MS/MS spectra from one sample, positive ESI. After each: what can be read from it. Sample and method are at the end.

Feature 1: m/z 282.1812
83.060 5 C4H7N2+
84.081 7 C5H10N+
95.060 12 C5H7N2+
101.060 4 C5H9O2+
110.071 57 C5H8N3+
112.087 6 C5H10N3+
130.086 5 C6H12NO2+
156.077 20 C6H10N3O2+
164.070 4 C9H10NO2+
215.881 3
221.165 3 C13H21N2O+
236.175 54 C13H22N3O+
265.123 3
282.181 100 C14H24N3O3+ precursor
What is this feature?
Likely 3-(1H-imidazol-5-yl)-2-(octanoylamino)propanoic acid, CCCCCCCC(=O)NC(Cc1cnc[nH]1)C(=O)O or a close isomer (C14H23N3O3, [M+H]+). Class: Carboxylic acids and derivatives. tR 0.7 min.
Possible structures for C14H23N3O3 [M+H]+ (probability): 3-(1H-imidazol-5-yl)-2-(octanoylamino)propanoic acid, CCCCCCCC(=O)NC(Cc1cnc[nH]1)C(=O)O (21%) | other (79%)

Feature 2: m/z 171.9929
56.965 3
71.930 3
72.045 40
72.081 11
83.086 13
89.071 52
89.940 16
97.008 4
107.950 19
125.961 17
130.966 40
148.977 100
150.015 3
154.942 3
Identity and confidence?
Likely inorganic or metal-containing ion. tR 0.9 min.

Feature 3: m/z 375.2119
70.065 10 C4H8N+
72.081 7 C4H10N+
82.066 7 C5H8N+
84.081 100 C5H10N+
86.096 9 C5H12N+
98.096 8 C6H12N+
128.070 49 C6H10NO2+
130.086 49 C6H12NO2+
139.084 14
142.086 8 C7H12NO2+
144.111 5
190.233 6
203.103 25 C8H15N2O4+
375.210 25 C17H31N2O7+ precursor
Annotation?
Best ion formula, uncertain: C17H31N2O7+. Another ion of the same compound would help confirm this. tR 0.7 min.

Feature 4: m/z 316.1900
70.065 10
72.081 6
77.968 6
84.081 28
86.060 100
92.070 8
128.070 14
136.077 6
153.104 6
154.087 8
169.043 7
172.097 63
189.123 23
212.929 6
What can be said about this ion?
Ranked ion formulas (unconfirmed): C19H26NO3+ 0.86. Top candidate: [M+H]+ of C19H25NO3. Under C19H26NO3+: peaks explained: 172.097 C8H14NO3+, 154.087 C8H12NO2+, 136.077 C8H10NO+, 128.070 C6H10NO2+, 92.070 C3H10NO2+, 86.060 C4H8NO+, 84.081 C5H10N+, 72.081 C4H10N+, 70.065 C4H8N+. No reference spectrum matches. tR 0.7 min.

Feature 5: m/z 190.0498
84.081 5
86.096 21
116.049 4
120.880 3
130.123 47
132.102 16
143.118 6
144.045 13 C9H6NO+
144.139 19
162.055 100 C9H8NO2+
172.040 4 C10H6NO2+
190.050 37 C10H8NO3+ precursor
What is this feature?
Tentatively Kynurenic acid, O=C(O)c1cc(=O)c2ccccc2[nH]1 (C10H7NO3, [M+H]+). Class: Quinolines and derivatives. tR 0.7 min.
Possible structures for C10H7NO3 [M+H]+ (probability): Kynurenic acid, O=C(O)c1cc(=O)c2ccccc2[nH]1 (66%) | 8-hydroxy-2-quinolinecarboxylic acid, O=C(O)c1ccc2cccc(O)c2n1 (5%) | 3-Hydroxyquinoline-2-carboxylic acid, O=C(O)c1nc2ccccc2cc1O (3%) | other (26%)

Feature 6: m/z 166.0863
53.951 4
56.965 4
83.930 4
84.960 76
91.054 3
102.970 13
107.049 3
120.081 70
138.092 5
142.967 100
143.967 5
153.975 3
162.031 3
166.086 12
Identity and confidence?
The ion is C9H12NO2+. Much of the strong signal is not assigned to this ion. tR 1.0 min.

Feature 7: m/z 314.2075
70.065 5 C4H8N+
72.081 5 C4H10N+
86.097 6 C5H12N+
92.070 6 C3H10NO2+
95.060 8 C5H7N2+
101.987 5
110.071 100 C5H8N3+
132.998 5
151.030 6
156.077 45 C6H10N3O2+
182.152 6
201.123 7 C9H17N2O3+
268.165 26 C13H22N3O3+
314.206 95 C15H28N3O4+ precursor
Annotation?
Likely formula C15H27N3O4 ([M+H]+, ion C15H28N3O4+). This scan alone may not settle the call. tR 0.7 min.

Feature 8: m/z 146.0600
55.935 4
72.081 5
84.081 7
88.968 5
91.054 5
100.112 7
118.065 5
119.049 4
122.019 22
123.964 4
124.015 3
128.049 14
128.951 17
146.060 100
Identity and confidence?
The ion is C9H8NO+. tR 0.7 min.

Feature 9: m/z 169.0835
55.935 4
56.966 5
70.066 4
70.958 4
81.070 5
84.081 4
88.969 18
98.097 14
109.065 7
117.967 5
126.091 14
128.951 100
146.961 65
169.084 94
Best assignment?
Likely inorganic or metal-containing ion. tR 0.9 min.

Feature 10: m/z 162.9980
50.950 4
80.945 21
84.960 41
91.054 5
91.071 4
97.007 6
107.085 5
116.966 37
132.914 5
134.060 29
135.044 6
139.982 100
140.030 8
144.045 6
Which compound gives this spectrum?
Likely inorganic or metal-containing ion. tR 0.9 min.

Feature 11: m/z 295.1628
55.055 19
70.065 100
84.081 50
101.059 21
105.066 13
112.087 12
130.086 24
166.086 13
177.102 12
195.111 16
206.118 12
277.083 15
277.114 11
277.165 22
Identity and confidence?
By mass alone: 112.087 C5H10N3+, 105.066 C3H9N2O2+, 101.059 C5H9O2+, 84.081 C5H10N+, 70.065 C4H8N+, 55.055 C4H7+. Possible markers: 84.081 (lysine or pipecolate immonium), 70.065 (proline immonium). No formula scored well. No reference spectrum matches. tR 0.7 min.

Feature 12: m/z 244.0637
62.093 2
72.081 3
77.892 3
87.026 16 C4H7S+
133.032 100 C5H9O2S+
244.063 12 C10H14NO4S+ precursor
Best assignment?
Best ion formula, uncertain: C10H14NO4S+. tR 0.9 min.

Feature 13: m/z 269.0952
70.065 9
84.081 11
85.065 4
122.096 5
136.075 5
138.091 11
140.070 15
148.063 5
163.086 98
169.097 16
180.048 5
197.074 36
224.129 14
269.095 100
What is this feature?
Ranked ion formulas (unconfirmed): C12H17N2O3S+ 0.74. Top candidate: [M+H]+ of C12H16N2O3S. Under C12H17N2O3S+: assigned ions: 197.074 C9H13N2OS+, 180.048 C9H10NOS+, 169.097 C8H13N2O2+, 163.086 C9H11N2O+, 140.070 C7H10NO2+, 138.091 C8H12NO+, 136.075 C8H10NO+, 122.096 C8H12N+, 85.065 C5H9O+, 84.081 C5H10N+, 70.065 C4H8N+. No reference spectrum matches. tR 0.7 min.

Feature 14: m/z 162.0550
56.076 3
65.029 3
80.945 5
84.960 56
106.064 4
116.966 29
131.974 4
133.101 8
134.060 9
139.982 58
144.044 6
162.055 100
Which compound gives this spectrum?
Likely magnesium adduct ion: MgC3H12N3OS+. tR 1.0 min.

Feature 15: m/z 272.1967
72.081 5 C4H10N+
84.081 5 C5H10N+
100.076 100 C5H10NO+
114.091 19 C6H12NO+
171.149 32 C9H19N2O+
212.176 54 C11H22N3O+
213.159 22 C11H21N2O2+
230.187 10 C11H24N3O2+
254.121 6
272.195 5 C13H26N3O3+ precursor
Which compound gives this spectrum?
Tentatively N-[4-[3-acetamidopropyl(acetyl)amino]butyl]acetamide, CC(=O)NCCCCN(CCCNC(C)=O)C(C)=O (C13H25N3O3, [M+H]+). Class: Carboxylic acids and derivatives. tR 1.0 min.
Possible structures for C13H25N3O3 [M+H]+ (probability): N-[4-[3-acetamidopropyl(acetyl)amino]butyl]acetamide, CC(=O)NCCCCN(CCCNC(C)=O)C(C)=O (55%) | other (45%)

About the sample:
Source: Mus musculus
Mass spectrometer: Q Exactive
Preparation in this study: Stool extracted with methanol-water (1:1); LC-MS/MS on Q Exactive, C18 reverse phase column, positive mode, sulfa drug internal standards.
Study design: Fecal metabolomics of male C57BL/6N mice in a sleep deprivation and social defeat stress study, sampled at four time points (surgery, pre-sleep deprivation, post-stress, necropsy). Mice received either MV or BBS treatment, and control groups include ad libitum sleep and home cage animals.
Strain: C57BL/6N
Material: stool
Latitude and longitude as deposited: 42.06 N, 87.67 W
Time: surgery
Extract: methanol-water (1:1)
Sleep: ad libitum
Treatment: MV
Method: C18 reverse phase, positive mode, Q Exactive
Dataset: ONR Primary - Stool
